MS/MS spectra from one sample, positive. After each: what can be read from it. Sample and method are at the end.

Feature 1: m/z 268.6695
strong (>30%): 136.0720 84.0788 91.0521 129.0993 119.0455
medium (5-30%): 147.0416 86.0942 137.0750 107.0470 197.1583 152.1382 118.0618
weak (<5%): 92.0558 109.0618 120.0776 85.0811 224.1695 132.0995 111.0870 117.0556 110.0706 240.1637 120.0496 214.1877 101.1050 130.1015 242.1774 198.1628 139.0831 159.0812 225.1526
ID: Not annotated. Retention 3.1 min.

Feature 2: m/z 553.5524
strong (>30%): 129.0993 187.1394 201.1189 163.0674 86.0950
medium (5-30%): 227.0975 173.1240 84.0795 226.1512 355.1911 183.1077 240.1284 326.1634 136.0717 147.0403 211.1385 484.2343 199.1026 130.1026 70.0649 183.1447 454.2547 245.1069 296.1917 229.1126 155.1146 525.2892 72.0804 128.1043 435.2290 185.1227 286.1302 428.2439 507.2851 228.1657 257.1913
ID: By mass alone: 86.0950 C5H12N+, 84.0795 C5H10N+, 72.0804 C4H10N+, 70.0649 C4H8N+. Possible markers: 86.0950 (leucine or isoleucine immonium), 84.0795 (lysine or pipecolate immonium). Retention 3.0 min.

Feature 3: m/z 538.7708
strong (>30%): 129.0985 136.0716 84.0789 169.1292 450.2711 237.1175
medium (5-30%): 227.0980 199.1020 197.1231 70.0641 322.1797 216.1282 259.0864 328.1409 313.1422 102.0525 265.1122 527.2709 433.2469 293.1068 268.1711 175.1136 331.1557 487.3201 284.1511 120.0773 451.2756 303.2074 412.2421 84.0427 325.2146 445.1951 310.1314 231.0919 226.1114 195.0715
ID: By mass alone: 102.0525 C4H8NO2+, 84.0789 C5H10N+, 70.0641 C4H8N+. Possible markers: 84.0789 (lysine or pipecolate immonium), 70.0641 (proline immonium). Retention 3.2 min.

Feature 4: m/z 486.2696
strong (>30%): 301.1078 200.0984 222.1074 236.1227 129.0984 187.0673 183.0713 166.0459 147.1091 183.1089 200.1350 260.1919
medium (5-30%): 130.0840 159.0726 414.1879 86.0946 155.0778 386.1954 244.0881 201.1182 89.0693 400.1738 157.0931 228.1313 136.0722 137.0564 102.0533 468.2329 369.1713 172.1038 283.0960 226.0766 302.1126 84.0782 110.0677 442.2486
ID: By mass alone: 102.0533 C4H8NO2+, 89.0693 C3H9N2O+, 86.0946 C5H12N+. Possible markers: 86.0946 (leucine or isoleucine immonium). Retention 3.0 min.

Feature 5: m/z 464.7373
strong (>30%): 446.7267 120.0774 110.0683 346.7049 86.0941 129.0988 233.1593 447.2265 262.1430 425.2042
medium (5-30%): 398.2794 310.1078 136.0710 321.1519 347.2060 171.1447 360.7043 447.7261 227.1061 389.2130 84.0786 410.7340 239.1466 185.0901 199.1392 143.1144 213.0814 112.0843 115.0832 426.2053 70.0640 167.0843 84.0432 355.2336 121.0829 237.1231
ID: Neutral losses: H2O to 446.7267. By mass alone: 86.0941 C5H12N+, 84.0786 C5H10N+, 70.0640 C4H8N+. Possible markers: 86.0941 (leucine or isoleucine immonium). Retention 3.1 min.

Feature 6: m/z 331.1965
strong (>30%): 171.1451 72.0796 [C4H10N+] 120.0773 136.0726 129.0994 86.0950 [C5H12N+]
medium (5-30%): 84.0806 [C5H10N+] 231.1655 132.0990 110.0684 159.0873 [C5H11N4O2+ (loss of C9H16O3)] 172.1466 104.0519 123.0411 141.0627 130.0658 [C9H8N+] 175.1156 177.0971 [C5H13N4O3+ (loss of C9H14O2)] 112.0846 [C5H10N3+] 196.0717 157.0995 [C12H13+ (loss of C2H14N4O5)] 130.0900 199.1374 112.1084 70.0646 [C4H8N+] 175.0870 [C10H11N2O+ (loss of C4H16N2O4)] 116.1054 [C6H14NO+] 187.0659 100.0725 173.1252 [C8H17N2O2+ (loss of C6H10N2O3)] 230.1526 222.1037 95.0599 [C5H7N2+] 102.0530 315.1615 [C13H23N4O5+ (loss of CH4)] 252.1034
ID: Ion formula probably C14H27N4O5+. The call may need more than this one scan. (p = 0.67). Retention 2.9 min.

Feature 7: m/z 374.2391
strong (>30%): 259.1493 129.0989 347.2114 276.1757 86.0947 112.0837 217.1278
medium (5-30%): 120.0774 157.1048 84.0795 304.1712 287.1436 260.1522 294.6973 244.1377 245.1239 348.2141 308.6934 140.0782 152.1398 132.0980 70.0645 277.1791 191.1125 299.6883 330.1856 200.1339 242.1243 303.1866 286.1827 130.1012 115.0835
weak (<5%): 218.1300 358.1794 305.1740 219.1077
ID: By mass alone: 86.0947 C5H12N+, 84.0795 C5H10N+, 70.0645 C4H8N+. Possible markers: 86.0947 (leucine or isoleucine immonium), 84.0795 (lysine or pipecolate immonium). Retention 3.1 min.

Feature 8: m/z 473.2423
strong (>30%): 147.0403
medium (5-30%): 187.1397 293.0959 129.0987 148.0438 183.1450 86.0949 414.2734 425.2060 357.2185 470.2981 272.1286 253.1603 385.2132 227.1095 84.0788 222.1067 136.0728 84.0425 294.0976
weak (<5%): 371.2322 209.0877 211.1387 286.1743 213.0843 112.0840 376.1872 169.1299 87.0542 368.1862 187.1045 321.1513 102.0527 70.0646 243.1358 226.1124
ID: By mass alone: 86.0949 C5H12N+, 84.0788 C5H10N+. Retention 2.9 min.

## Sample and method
Organism: Solanum tuberosum
Instrument: maXis
Preparation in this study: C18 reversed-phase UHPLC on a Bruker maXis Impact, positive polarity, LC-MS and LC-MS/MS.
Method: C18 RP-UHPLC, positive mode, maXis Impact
Data set: Food potato 2018
